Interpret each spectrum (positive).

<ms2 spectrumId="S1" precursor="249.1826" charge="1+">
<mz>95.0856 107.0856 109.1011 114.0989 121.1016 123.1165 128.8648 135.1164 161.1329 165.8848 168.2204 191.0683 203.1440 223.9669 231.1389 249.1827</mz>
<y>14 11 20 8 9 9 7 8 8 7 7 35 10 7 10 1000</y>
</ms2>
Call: Composition C14H26NaO2+; not identified further. Another ion of the same compound would help confirm this. RT 9.7 min.

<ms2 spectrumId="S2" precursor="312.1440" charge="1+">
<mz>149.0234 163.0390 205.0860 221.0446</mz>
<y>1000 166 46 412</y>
<label>"C8H5O3+" "C9H7O3+" "C12H13O3+" ""</label>
</ms2>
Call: C15H22NO6+; most likely C15H18O6 as [M+NH4]+. No structure assigned. Likely class: Benzene and substituted derivatives. RT 9.8 min.

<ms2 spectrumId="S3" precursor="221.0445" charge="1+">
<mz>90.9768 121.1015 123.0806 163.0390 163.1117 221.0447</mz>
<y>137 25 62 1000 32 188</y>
<label>"" "" "" "C9H7O3+ loss of C2H2O2" "" "precursor"</label>
</ms2>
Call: Best ion formula, uncertain: C11H9O5+. RT 9.8 min.

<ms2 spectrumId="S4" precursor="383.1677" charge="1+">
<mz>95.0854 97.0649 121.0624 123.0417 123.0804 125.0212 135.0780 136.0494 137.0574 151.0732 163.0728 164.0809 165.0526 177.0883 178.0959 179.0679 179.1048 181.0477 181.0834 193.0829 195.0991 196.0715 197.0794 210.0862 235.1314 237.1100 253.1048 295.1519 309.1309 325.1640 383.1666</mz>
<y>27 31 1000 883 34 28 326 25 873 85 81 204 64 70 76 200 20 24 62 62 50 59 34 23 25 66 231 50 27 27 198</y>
<label>"" "" "C6H10NaO+" "" "" "" "C7H12NaO+" "" "" "C7H12NaO2+" "C8H12NaO2+" "" "C7H10NaO3+" "C9H14NaO2+" "" "" "" "" "C8H14NaO3+" "C9H14NaO3+" "C9H16NaO3+" "" "" "" "" "" "C11H18NaO5+" "C14H24NaO5+ loss of C3H4O3" "" "" "precursor"</label>
</ms2>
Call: C17H28NaO8+; most likely C17H28O8 as [M+Na]+. No structure assigned. RT 9.8 min.

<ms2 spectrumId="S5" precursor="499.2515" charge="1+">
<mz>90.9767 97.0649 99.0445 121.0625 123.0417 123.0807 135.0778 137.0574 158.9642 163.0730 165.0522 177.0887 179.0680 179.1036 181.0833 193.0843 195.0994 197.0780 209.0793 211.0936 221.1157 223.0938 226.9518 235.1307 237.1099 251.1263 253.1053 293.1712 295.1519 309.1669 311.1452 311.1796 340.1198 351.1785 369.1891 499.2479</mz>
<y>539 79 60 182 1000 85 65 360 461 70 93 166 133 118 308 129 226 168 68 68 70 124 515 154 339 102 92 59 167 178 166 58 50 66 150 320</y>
<label>"" "C6H9O+" "C5H7O2+" "C6H10NaO+" "" "" "C7H12NaO+" "" "" "C8H12NaO2+" "C7H10NaO3+" "C9H14NaO2+" "" "C9H16NaO2+" "C8H14NaO3+" "C9H14NaO3+" "C9H16NaO3+" "C8H14NaO4+" "C9H14NaO4+" "C9H16NaO4+" "C11H18NaO3+" "C10H16NaO4+" "" "C12H20NaO3+" "" "C12H20NaO4+" "C11H18NaO5+" "" "C14H24NaO5+" "C15H26NaO5+" "" "" "" "C17H28NaO6+" "C17H30NaO7+" "precursor"</label>
</ms2>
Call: Best ion formula, uncertain: C23H40NaO10+. RT 9.9 min.

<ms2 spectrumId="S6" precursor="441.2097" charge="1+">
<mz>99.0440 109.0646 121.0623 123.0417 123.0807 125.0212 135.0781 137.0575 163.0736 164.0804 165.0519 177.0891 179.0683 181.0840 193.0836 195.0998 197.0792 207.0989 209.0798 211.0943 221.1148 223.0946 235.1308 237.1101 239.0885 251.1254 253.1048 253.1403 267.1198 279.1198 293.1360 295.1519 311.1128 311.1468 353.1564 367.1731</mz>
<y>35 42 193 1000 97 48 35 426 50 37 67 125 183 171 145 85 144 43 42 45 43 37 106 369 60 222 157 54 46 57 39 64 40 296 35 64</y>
<label>"" "C7H9O+" "C6H10NaO+" "" "" "C4H6NaO3+" "" "" "C8H12NaO2+" "" "C7H10NaO3+" "C9H14NaO2+" "" "C8H14NaO3+" "C9H14NaO3+" "C9H16NaO3+" "C8H14NaO4+" "C10H16NaO3+" "" "C9H16NaO4+" "C11H18NaO3+" "" "C12H20NaO3+" "" "C10H16NaO5+" "C12H20NaO4+" "C11H18NaO5+" "C12H22NaO4+" "C12H20NaO5+" "C13H20NaO5+" "" "C14H24NaO5+" "" "C14H24NaO6+" "" "C17H28NaO7+ loss of C3H6O2"</label>
</ms2>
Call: C20H34NaO9+; most likely C20H34O9 as [M+Na]+. No structure assigned. RT 9.9 min.

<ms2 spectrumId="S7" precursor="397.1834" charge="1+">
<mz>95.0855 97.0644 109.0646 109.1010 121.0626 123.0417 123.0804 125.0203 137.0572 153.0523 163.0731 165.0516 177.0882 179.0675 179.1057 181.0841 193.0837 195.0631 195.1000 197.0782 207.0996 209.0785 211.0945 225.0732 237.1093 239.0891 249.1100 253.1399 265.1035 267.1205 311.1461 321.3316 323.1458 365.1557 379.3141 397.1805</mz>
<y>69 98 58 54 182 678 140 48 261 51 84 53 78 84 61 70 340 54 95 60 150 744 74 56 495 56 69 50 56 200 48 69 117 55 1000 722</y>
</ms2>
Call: By mass alone: 109.1010 C8H13+, 109.0646 C7H9O+, 95.0855 C7H11+. Formula: undetermined. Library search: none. RT 9.9 min.

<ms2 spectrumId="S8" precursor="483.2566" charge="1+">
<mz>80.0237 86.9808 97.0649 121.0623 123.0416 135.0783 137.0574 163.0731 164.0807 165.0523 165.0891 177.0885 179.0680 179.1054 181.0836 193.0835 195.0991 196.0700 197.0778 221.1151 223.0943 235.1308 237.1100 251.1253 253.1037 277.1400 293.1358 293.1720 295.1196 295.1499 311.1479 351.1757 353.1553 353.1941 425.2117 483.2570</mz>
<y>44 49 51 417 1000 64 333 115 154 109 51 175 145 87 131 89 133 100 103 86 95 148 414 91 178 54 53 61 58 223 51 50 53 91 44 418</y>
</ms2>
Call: By mass alone: 97.0649 C6H9O+. Formula candidates: C23H40NaO9+ 0.21. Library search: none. RT 9.9 min.

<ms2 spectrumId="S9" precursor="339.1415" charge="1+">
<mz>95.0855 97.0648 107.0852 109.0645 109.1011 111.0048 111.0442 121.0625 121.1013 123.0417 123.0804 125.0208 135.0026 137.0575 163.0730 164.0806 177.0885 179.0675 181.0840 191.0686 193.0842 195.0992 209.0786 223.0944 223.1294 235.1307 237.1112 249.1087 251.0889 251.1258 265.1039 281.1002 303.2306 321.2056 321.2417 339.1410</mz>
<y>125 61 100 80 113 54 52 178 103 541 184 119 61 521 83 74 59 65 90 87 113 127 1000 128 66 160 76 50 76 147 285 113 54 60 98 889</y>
<label>"C7H11+" "C6H9O+" "C8H11+" "C7H9O+" "C8H13+" "C3H4NaO3+" "C6H7O2+" "C6H10NaO+" "C9H13+" "" "" "C4H6NaO3+" "" "" "C8H12NaO2+" "" "C9H14NaO2+" "" "C8H14NaO3+" "C9H12NaO3+" "C9H14NaO3+" "C9H16NaO3+" "C9H14NaO4+" "C10H16NaO4+" "" "C12H20NaO3+" "" "" "C11H16NaO5+ loss of C4H8O2" "C12H20NaO4+ loss of C3H4O3" "C12H18NaO5+ loss of C3H6O2" "C12H18NaO6+ loss of C3H6O" "" "" "" "precursor"</label>
</ms2>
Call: C15H24NaO7+; most likely C15H24O7 as [M+Na]+. No structure assigned. RT 10.0 min.

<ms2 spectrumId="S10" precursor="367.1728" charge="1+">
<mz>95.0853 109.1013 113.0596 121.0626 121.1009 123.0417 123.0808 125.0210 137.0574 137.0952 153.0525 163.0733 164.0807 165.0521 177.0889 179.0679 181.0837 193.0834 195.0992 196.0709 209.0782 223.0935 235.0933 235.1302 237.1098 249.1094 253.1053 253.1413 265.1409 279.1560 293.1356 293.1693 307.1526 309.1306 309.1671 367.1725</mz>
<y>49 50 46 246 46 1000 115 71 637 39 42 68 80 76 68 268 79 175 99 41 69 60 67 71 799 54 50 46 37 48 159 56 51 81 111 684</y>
<label>"C7H11+" "C8H13+" "C6H9O2+" "C6H10NaO+" "C9H13+" "" "" "C4H6NaO3+" "" "" "C6H10NaO3+" "C8H12NaO2+" "" "C7H10NaO3+" "C9H14NaO2+" "" "C8H14NaO3+" "C9H14NaO3+" "C9H16NaO3+" "" "C9H14NaO4+" "C10H16NaO4+" "C11H16NaO4+" "C12H20NaO3+" "" "C12H18NaO4+" "C11H18NaO5+" "C12H22NaO4+" "" "C14H24NaO4+ loss of C3H4O3" "C14H22NaO5+ loss of C3H6O2" "" "C15H24NaO5+ loss of C2H4O2" "C14H22NaO6+ loss of C3H6O" "C15H26NaO5+ loss of C2H2O2" "precursor"</label>
</ms2>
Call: C17H28NaO7+; most likely C17H28O7 as [M+Na]+. No structure assigned. RT 10.0 min.

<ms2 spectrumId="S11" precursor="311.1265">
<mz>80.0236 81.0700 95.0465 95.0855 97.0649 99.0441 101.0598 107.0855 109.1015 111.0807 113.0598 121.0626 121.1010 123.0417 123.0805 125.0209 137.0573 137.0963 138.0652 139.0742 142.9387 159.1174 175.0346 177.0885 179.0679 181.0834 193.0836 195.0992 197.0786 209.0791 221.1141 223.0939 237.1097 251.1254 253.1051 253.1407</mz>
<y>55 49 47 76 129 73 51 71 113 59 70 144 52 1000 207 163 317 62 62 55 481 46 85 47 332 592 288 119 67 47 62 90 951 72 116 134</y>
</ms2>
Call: By mass alone: 137.0963 C9H13O+, 121.1010 C9H13+, 113.0598 C6H9O2+, 111.0807 C7H11O+, 109.1015 C8H13+, 107.0855 C8H11+, 101.0598 C5H9O2+, 99.0441 C5H7O2+, 97.0649 C6H9O+, 95.0855 C7H11+. Formula: undetermined. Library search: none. RT 10.0 min.

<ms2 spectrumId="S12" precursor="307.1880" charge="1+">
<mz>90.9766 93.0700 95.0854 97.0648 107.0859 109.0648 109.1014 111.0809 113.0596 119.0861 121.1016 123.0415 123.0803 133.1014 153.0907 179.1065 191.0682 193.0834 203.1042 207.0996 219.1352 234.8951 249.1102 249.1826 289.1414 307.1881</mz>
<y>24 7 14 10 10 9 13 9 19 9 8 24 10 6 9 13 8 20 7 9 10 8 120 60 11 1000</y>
<label>"" "C7H9+" "C7H11+" "C6H9O+" "C8H11+" "C7H9O+" "C8H13+" "C7H11O+" "C6H9O2+" "C9H11+" "C9H13+" "" "" "C10H13+" "C9H13O2+" "C11H15O2+" "C9H12NaO3+" "C9H14NaO3+" "C11H16NaO2+" "C10H16NaO3+" "C12H20NaO2+ loss of C4H8O2" "" "C12H18NaO4+ loss of C4H10" "C14H26NaO2+ loss of C2H2O2" "" "precursor"</label>
</ms2>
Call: C16H28NaO4+; most likely C16H28O4 as [M+Na]+. No structure assigned. RT 10.0 min.

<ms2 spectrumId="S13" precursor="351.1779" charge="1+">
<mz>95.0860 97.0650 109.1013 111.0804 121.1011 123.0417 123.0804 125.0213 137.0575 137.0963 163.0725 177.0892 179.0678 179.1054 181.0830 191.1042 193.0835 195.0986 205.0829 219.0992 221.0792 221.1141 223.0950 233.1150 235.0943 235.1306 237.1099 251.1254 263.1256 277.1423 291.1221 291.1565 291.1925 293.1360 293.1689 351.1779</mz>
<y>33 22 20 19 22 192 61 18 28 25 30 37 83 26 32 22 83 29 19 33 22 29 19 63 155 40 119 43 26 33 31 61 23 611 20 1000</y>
<label>"C7H11+" "" "" "" "" "" "" "" "" "C9H13O+" "C8H12NaO2+" "C9H14NaO2+" "" "" "C8H14NaO3+" "" "C9H14NaO3+" "C9H16NaO3+" "" "C11H16NaO3+" "" "C11H18NaO3+" "" "C12H18NaO3+" "C11H16NaO4+" "C12H20NaO3+" "" "C12H20NaO4+" "C13H20NaO4+ loss of C4H8O2" "C14H22NaO4+ loss of C3H6O2" "" "C15H24NaO4+ loss of C2H4O2" "" "C14H22NaO5+ loss of C3H6O" "" "precursor"</label>
</ms2>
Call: C17H28NaO6+; most likely C17H28O6 as [M+Na]+. No structure assigned. RT 10.0 min.

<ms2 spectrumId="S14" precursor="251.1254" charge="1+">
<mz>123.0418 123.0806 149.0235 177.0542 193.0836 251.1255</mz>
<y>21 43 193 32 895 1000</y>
<label>"" "" "" "" "C9H14NaO3+ loss of C3H6O" "precursor"</label>
</ms2>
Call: C12H20NaO4+; most likely C12H20O4 as [M+Na]+. No structure assigned. RT 10.1 min.

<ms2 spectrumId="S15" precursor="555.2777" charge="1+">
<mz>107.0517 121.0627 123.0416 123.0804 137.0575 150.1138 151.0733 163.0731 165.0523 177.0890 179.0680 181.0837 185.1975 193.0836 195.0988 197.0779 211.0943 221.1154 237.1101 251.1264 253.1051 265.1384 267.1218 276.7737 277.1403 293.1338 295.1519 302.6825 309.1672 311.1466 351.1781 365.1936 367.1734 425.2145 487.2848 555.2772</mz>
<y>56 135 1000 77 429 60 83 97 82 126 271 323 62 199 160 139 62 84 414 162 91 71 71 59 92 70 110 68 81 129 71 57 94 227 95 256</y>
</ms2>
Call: Formula candidates: C26H44NaO11+ 0.38. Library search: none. RT 10.1 min.

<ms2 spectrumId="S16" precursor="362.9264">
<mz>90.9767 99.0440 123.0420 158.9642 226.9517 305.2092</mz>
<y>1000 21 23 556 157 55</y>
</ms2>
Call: Likely inorganic or metal-containing ion. RT 10.1 min.

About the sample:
Organism listed for the study: Coral
Acquired on: Q Exactive
Study: Coral Organelles
